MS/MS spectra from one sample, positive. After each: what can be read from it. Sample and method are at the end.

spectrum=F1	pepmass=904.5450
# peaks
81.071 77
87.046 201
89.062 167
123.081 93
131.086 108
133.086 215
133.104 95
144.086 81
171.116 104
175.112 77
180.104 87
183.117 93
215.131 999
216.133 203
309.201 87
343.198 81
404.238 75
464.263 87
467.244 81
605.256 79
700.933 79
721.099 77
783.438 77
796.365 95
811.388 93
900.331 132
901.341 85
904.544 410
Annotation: Small ions: 171.116 C13H15+. Retention 4.8 min.

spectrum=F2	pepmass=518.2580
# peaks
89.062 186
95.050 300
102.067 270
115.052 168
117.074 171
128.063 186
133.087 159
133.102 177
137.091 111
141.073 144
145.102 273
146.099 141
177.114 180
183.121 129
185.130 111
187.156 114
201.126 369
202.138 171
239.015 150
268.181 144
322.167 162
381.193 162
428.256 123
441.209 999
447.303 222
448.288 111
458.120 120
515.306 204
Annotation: Ion formula probably C24H40NO11+. This ion alone may not settle the call. Retention 4.5 min.

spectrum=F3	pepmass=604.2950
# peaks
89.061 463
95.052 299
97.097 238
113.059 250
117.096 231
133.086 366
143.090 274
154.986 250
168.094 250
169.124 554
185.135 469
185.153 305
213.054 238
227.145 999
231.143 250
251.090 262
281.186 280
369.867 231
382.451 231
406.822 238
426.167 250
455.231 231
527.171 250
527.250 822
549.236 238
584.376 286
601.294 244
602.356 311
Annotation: Ion formula probably C28H46NO13+. This ion alone may not settle the call. Retention 4.7 min.

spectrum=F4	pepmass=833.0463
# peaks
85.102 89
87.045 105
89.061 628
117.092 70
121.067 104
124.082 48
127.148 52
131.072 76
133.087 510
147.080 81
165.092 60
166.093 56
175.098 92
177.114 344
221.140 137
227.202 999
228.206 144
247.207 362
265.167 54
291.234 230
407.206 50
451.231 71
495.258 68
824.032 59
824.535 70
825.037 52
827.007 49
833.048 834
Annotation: Small ions: 127.148 C9H19+, 89.061 C4H9O2+, 85.102 C6H13+. Retention 6.2 min.

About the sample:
Species: Homo sapiens
Instrument: maXis
Study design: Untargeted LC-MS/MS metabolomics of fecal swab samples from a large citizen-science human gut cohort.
Material: feces
Extract: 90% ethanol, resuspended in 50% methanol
Data set: AmericanGut3K dataset
